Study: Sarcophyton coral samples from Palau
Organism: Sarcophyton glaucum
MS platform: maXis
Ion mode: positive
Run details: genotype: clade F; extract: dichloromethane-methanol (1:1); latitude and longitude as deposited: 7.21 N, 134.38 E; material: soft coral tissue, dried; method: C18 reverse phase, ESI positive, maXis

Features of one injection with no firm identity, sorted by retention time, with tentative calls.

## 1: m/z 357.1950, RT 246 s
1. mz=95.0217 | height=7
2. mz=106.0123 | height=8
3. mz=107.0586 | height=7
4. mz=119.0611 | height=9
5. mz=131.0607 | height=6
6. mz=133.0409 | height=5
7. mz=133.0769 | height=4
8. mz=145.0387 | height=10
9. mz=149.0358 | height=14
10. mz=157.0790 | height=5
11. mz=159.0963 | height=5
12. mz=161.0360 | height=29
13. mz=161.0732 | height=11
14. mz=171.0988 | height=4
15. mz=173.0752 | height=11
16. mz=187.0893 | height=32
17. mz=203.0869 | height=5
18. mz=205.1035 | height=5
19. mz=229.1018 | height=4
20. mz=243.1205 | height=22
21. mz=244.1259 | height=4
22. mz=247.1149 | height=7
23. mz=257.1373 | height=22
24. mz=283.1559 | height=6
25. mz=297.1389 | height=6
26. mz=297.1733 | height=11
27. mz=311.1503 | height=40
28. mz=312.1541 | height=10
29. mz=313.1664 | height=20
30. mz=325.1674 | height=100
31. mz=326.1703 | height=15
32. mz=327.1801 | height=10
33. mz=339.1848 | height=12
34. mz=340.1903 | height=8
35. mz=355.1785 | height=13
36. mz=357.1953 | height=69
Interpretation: Losses from the precursor: H2O to 339.1848, CH4O to 325.1674, C2H4O2 to 297.1733. By mass alone: 131.0607 C8H7N2+. Formula: undetermined. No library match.

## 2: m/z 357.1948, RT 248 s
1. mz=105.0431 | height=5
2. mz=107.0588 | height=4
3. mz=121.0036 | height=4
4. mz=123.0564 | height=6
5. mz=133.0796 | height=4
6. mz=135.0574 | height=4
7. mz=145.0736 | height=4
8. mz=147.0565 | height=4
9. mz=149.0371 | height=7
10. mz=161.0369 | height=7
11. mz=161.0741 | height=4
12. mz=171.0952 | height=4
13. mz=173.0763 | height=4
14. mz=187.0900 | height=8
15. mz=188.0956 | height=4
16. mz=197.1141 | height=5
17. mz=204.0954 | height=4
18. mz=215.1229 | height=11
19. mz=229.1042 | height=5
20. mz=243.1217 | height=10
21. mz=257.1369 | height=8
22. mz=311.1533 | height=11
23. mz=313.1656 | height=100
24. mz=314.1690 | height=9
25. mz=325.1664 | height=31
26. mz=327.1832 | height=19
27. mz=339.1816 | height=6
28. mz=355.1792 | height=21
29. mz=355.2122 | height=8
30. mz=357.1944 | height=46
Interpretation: Losses from the precursor: CH2O to 327.1832, C2H6O to 311.1533. Formula: undetermined. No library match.

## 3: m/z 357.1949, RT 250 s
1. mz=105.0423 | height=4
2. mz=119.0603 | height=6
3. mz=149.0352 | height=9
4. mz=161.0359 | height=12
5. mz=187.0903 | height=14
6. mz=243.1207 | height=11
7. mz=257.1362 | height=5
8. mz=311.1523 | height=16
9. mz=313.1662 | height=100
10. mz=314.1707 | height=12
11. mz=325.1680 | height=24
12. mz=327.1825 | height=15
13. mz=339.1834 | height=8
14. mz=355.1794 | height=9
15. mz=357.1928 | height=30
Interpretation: Losses from the precursor: CH4O to 325.1680, C2H6O to 311.1523. By mass alone: 119.0603 C7H7N2+. Formula: undetermined. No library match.

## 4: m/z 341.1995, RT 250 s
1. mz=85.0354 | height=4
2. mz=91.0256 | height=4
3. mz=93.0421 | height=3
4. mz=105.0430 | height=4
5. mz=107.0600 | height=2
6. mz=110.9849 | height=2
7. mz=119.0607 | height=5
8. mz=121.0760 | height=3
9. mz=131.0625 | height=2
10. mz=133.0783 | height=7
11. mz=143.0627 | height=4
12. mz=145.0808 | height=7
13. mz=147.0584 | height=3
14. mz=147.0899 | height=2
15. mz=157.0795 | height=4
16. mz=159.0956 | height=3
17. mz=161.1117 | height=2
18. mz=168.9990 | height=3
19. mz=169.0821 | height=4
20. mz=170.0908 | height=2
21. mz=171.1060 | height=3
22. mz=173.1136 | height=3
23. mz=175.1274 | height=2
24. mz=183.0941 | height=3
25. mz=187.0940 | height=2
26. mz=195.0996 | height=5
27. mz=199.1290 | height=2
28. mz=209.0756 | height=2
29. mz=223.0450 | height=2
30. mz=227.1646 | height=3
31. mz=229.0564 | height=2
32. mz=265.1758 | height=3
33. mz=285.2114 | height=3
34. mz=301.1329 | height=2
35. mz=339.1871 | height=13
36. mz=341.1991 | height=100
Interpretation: By mass alone: 121.0760 C7H9N2+, 119.0607 C7H7N2+, 107.0600 C6H7N2+. Formula: undetermined. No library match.

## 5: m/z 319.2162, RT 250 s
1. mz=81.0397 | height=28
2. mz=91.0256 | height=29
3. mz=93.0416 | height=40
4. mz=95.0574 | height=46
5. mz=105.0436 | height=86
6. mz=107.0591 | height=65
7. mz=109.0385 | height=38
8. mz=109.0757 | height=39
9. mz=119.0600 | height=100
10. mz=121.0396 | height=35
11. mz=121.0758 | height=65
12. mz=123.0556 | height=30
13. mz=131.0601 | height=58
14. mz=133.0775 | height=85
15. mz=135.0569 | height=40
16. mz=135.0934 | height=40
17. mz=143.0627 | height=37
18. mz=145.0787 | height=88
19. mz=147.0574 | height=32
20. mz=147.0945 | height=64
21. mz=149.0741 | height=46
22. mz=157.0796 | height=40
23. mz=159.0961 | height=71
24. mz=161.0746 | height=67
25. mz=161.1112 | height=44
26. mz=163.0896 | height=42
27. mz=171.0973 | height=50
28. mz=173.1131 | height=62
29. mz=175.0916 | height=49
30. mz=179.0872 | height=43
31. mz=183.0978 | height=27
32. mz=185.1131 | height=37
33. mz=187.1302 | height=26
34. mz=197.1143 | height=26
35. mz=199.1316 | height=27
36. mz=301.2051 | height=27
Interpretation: Losses from the precursor: H2O to 301.2051. By mass alone: 131.0601 C8H7N2+, 121.0758 C7H9N2+, 119.0600 C7H7N2+, 109.0757 C6H9N2+. Formula: undetermined. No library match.

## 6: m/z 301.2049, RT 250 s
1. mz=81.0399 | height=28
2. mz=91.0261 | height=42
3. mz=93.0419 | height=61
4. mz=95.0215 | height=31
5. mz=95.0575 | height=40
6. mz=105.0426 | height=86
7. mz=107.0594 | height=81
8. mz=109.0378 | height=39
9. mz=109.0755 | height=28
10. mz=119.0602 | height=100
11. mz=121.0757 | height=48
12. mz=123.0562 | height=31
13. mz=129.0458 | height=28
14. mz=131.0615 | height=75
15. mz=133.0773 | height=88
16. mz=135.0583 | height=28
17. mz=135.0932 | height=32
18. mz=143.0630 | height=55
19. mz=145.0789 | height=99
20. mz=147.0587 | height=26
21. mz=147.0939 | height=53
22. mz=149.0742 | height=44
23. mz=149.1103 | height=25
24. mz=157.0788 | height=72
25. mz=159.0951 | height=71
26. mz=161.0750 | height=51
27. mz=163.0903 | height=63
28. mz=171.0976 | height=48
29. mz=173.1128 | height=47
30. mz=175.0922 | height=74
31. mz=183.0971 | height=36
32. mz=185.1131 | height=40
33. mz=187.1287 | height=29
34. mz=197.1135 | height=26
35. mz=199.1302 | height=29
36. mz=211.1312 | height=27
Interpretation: By mass alone: 109.0755 C6H9N2+. Formula: undetermined. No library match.

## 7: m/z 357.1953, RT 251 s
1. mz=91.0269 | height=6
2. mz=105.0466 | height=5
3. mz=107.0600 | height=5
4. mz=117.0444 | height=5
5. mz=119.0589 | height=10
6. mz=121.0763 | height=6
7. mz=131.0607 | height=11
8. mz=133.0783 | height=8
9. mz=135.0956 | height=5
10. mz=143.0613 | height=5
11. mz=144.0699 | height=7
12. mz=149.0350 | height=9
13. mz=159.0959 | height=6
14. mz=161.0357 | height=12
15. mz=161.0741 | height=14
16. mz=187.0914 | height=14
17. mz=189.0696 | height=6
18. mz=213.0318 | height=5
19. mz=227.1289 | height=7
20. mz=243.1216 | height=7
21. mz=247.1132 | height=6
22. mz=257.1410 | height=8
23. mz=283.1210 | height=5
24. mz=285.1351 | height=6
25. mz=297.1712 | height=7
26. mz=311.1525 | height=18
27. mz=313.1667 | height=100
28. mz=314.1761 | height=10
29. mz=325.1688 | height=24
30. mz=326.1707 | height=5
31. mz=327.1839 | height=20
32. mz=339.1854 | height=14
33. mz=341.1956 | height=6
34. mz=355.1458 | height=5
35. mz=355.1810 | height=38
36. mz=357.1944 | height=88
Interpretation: Losses from the precursor: CH2O to 327.1839, CH4O to 325.1688, C2H6O to 311.1525. By mass alone: 131.0607 C8H7N2+, 121.0763 C7H9N2+. Formula: undetermined. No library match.

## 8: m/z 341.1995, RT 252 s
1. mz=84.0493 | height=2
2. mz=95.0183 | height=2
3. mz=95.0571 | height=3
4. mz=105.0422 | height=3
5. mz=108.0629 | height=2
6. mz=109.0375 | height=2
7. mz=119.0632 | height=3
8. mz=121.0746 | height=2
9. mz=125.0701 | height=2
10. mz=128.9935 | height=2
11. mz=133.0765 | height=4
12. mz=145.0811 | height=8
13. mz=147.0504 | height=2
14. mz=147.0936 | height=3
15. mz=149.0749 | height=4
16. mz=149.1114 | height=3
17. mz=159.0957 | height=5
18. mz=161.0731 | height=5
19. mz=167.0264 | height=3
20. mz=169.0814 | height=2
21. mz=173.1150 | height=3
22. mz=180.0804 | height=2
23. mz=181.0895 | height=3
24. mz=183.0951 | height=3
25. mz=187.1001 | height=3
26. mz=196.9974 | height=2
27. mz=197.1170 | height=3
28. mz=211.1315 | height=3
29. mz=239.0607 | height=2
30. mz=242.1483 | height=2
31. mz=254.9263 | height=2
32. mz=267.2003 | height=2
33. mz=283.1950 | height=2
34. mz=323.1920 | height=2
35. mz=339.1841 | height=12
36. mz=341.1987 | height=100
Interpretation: Formula: undetermined. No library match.

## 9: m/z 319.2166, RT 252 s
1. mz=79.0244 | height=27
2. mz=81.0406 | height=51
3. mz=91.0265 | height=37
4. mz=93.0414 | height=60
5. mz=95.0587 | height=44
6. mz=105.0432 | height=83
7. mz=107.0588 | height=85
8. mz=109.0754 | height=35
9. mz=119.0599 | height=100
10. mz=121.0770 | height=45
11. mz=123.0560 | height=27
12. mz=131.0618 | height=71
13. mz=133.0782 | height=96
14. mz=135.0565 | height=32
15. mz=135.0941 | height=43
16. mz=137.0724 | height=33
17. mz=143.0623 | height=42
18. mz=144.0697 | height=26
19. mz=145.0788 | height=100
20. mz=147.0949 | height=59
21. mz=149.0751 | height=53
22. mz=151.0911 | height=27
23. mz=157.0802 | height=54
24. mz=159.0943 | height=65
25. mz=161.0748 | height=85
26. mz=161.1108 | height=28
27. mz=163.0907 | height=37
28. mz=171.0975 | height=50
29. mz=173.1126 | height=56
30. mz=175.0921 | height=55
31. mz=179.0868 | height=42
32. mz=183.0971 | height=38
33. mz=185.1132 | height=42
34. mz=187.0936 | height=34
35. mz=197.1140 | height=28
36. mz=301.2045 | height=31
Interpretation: Losses from the precursor: H2O to 301.2045. By mass alone: 119.0599 C7H7N2+, 109.0754 C6H9N2+. Formula: undetermined. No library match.

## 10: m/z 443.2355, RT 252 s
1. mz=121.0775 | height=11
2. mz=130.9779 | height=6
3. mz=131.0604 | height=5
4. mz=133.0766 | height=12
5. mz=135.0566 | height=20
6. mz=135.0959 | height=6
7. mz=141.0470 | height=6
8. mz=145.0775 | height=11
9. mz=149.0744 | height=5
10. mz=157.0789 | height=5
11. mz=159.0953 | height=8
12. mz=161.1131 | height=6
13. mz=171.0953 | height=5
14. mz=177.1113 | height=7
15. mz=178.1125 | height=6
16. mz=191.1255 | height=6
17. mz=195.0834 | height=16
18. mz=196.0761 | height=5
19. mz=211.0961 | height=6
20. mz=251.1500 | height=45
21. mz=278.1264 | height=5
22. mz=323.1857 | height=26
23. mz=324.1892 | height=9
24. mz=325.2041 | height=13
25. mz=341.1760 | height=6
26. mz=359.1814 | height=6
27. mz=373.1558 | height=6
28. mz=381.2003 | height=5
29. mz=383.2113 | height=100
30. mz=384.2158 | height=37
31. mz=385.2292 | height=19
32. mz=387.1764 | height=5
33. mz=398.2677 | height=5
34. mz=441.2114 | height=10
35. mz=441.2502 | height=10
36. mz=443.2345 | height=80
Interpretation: Tentative composition C28H31N2O3+. This scan alone may not settle the call.

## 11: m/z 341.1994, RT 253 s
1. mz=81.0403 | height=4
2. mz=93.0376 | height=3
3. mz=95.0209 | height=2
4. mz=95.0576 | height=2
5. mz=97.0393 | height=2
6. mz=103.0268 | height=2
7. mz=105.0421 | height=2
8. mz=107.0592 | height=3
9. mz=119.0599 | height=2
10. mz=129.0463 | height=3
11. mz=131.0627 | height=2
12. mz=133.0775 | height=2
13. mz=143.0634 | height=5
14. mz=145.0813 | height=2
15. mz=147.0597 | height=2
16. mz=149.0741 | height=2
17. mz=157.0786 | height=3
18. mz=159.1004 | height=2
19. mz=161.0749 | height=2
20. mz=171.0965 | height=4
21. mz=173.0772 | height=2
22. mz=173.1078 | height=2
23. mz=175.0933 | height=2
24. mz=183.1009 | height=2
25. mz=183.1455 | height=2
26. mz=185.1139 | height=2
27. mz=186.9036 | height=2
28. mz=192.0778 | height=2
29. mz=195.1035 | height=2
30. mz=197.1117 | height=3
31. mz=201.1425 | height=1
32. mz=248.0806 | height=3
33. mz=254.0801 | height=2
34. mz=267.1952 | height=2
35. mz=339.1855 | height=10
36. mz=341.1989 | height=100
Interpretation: By mass alone: 173.1078 C11H13N2+, 119.0599 C7H7N2+, 97.0393 C4H5N2O+. Formula: undetermined. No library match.

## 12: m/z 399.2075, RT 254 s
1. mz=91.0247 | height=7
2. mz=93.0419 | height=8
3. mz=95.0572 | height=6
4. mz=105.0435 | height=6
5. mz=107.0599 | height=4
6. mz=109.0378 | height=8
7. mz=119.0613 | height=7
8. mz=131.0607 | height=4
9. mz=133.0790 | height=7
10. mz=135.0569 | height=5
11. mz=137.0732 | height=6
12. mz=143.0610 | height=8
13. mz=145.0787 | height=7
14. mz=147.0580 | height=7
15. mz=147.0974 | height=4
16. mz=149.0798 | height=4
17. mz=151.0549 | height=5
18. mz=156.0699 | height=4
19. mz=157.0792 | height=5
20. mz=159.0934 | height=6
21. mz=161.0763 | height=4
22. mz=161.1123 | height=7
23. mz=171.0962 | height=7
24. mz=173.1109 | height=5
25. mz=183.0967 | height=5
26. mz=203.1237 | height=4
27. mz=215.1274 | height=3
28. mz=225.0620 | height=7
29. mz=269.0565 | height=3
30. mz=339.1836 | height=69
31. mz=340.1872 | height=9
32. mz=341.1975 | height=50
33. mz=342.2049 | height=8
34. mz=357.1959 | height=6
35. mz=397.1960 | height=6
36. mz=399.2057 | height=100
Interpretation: By mass alone: 143.0610 C9H7N2+, 131.0607 C8H7N2+, 107.0599 C6H7N2+. Formula: undetermined. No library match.

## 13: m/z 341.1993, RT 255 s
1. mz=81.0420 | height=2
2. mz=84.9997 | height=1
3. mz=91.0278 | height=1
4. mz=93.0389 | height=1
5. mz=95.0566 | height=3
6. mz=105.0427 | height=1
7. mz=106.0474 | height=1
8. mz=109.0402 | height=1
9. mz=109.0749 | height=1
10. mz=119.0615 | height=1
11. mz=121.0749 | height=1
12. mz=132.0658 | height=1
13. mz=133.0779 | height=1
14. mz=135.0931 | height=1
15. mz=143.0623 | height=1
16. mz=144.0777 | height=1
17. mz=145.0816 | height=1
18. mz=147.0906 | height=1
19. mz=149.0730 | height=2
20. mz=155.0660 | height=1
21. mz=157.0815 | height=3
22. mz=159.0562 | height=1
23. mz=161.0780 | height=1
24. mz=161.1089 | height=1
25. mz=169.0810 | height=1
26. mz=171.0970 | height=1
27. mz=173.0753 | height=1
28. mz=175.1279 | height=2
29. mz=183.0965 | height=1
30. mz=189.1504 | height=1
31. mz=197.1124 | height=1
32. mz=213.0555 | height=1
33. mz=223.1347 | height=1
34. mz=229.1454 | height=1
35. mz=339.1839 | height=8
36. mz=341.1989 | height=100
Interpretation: By mass alone: 132.0658 C5H10NO3+, 109.0402 C5H5N2O+. Formula: undetermined. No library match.

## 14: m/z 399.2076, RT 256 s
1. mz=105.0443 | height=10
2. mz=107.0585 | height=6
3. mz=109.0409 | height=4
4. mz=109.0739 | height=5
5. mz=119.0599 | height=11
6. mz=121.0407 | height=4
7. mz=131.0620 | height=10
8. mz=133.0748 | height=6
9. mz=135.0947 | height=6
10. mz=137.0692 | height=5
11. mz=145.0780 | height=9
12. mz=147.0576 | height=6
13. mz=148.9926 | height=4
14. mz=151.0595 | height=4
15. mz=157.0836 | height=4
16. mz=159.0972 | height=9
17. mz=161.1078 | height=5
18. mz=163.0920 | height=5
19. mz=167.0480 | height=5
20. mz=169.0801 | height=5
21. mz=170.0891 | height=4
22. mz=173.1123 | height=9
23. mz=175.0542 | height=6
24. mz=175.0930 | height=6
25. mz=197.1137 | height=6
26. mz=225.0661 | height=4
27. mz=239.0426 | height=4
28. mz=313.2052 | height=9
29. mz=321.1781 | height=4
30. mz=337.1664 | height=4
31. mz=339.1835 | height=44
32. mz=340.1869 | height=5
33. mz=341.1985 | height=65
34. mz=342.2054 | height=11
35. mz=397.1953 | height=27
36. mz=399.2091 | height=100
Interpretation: By mass alone: 161.1078 C10H13N2+, 119.0599 C7H7N2+, 105.0443 C6H5N2+. Formula: undetermined. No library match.

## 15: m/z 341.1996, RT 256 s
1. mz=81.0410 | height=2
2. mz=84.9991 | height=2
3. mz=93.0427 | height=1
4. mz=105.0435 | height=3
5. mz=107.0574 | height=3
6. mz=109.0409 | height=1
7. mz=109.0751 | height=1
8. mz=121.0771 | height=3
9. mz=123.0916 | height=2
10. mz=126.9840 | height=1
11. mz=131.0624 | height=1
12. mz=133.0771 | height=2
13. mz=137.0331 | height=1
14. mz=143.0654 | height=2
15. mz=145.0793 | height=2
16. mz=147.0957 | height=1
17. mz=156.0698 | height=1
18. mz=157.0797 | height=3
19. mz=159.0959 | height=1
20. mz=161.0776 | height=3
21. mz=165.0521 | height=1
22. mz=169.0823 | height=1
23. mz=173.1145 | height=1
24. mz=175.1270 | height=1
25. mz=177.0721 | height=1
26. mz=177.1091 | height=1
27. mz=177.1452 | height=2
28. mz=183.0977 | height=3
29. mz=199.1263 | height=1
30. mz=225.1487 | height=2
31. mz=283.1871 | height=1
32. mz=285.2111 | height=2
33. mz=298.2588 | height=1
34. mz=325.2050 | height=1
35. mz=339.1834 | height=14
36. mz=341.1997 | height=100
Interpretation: By mass alone: 123.0916 C7H11N2+. Formula: undetermined. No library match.

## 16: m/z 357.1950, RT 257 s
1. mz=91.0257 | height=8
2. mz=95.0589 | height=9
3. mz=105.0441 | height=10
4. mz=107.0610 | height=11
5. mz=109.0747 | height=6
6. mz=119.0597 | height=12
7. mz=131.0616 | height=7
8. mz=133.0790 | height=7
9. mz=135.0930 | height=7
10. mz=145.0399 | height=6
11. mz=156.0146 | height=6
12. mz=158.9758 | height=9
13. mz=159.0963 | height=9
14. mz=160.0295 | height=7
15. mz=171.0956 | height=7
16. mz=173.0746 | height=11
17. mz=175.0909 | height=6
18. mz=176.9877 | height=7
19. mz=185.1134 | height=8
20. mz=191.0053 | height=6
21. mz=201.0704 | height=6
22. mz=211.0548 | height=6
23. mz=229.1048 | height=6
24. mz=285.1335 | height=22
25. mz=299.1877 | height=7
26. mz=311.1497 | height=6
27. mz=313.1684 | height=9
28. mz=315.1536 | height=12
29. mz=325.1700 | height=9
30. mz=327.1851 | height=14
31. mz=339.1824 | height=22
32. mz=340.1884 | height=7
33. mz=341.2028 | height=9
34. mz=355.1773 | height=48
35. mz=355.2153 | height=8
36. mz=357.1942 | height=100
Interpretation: Reads as iron adduct ion (FeC15H36NO3Na+). This scan alone may not settle the call.
